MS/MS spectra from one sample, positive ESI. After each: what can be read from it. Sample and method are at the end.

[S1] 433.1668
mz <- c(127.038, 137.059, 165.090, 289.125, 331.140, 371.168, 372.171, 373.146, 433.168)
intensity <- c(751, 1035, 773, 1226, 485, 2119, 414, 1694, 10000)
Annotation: C17H30NaO11+; most likely C17H30O11 as [M+Na]+. No structure assigned. Elutes at 180 s.
Ranked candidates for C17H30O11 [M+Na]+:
  CC(O)CC(C)OC1OC(COC(=O)CC(C)(O)CC(=O)O)C(O)C(O)C1O (in silico), p=0.11
  none of these, p=0.89
Peak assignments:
  m/z 433.168 C17H30NaO11+ precursor
  m/z 373.146 C15H26NaO9+ (loss of C2H4O2)
  m/z 289.125 C11H22NaO7+
  m/z 165.090 C10H13O2+
  m/z 137.059 C8H9O2+
  m/z 127.038 C6H7O3+

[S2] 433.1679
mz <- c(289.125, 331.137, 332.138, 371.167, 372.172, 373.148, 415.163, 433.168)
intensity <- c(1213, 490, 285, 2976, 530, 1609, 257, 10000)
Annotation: C17H30NaO11+; most likely C17H30O11 as [M+Na]+. No structure assigned. A better scan would help confirm this. Elutes at 189 s.
Peak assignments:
  m/z 433.168 C17H30NaO11+ precursor
  m/z 373.148 C17H25O9+ (loss of H5NaO2)
  m/z 371.167 C16H28NaO8+ (loss of CH2O3)
  m/z 331.137 C15H23O8+
  m/z 289.125 C11H22NaO7+

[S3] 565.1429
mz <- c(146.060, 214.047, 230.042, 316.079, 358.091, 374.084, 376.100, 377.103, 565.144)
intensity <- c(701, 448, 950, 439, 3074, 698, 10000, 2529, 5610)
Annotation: Tentative formulas, best first: C26H26N2NaO11+ 0.14. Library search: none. Elutes at 233 s.

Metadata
Source given for the study: food metagenome
Instrument: maXis
Study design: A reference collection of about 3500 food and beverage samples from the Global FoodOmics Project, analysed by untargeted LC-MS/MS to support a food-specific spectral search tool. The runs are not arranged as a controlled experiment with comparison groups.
Material: food and beverage
Extract: ethanol
Method: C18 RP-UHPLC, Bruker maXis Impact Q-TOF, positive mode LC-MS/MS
Data set: Global Foodomics dataset 3500
Keywords: food
Repository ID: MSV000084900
